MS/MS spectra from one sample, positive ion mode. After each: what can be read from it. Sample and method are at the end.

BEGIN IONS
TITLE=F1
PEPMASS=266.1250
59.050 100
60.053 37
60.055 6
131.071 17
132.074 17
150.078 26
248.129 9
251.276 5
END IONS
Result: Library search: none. No confident formula. By mass alone: 150.078 C6H8N5+, 131.071 C6H11O3+, 59.050 C3H7O+. It comes off at 9.2 min.

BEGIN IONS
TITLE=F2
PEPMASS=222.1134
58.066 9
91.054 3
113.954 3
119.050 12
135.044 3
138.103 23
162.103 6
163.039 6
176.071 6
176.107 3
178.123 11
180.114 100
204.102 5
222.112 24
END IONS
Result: Composition C12H16NO3+; not identified further. This scan alone may not settle the call. It comes off at 9.0 min.

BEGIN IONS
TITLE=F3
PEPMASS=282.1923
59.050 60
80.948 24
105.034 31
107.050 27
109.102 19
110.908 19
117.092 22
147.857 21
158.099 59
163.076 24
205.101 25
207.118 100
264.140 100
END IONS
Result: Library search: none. No confident formula. By mass alone: 117.092 C6H13O2+, 59.050 C3H7O+. It comes off at 13.2 min.

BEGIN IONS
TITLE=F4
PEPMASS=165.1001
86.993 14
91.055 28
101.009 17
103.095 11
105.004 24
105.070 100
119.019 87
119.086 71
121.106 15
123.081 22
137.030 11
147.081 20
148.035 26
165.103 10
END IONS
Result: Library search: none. No confident formula. It comes off at 11.3 min.

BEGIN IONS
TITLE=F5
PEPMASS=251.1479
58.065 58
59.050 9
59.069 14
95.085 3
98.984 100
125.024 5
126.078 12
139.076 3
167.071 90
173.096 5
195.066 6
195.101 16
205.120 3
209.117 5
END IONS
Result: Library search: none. No confident formula. By mass alone: 59.050 C3H7O+, 58.065 C3H8N+. It comes off at 9.6 min.

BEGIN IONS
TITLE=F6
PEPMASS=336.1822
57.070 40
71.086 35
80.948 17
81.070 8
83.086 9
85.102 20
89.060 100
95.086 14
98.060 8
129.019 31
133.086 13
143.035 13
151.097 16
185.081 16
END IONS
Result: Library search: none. Ranked ion formulas (unconfirmed): C18H26NO5+ (88% of fragment height). By mass alone: 151.097 C6H15O4+, 143.035 C6H7O4+, 133.086 C6H13O3+, 129.019 C5H5O4+, 98.060 C5H8NO+, 95.086 C7H11+, 89.060 C4H9O2+, 85.102 C6H13+, 83.086 C6H11+, 81.070 C6H9+, 71.086 C5H11+, 57.070 C4H9+. Often a marker: 89.060 (polyethylene glycol unit); isomers are possible. It comes off at 17.5 min.

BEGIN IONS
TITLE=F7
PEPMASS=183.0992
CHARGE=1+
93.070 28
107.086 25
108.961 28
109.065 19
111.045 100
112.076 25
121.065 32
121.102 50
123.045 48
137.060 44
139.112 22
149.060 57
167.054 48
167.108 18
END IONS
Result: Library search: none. No confident formula. By mass alone: 137.060 C8H9O2+, 123.045 C7H7O2+, 112.076 C6H10NO+, 111.045 C6H7O2+, 109.065 C7H9O+. It comes off at 8.3 min.

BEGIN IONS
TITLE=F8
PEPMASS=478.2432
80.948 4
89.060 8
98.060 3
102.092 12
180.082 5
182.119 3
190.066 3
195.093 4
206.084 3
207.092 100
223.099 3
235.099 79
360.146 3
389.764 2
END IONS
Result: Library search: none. No confident formula. By mass alone: 102.092 C5H12NO+, 89.060 C4H9O2+. It comes off at 12.2 min.

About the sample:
Mass spectrometer: Q Exactive
Study design: Swiss wastewater treatment plant effluent samples were measured by LC-HRMS/MS for retrospective non-target analysis in regulatory water monitoring. Samples come from many plants collected in two different weeks.
Preparation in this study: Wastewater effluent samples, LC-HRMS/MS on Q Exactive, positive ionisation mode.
Method: positive mode LC-MS/MS Q Exactive
Material: wastewater effluent
Title: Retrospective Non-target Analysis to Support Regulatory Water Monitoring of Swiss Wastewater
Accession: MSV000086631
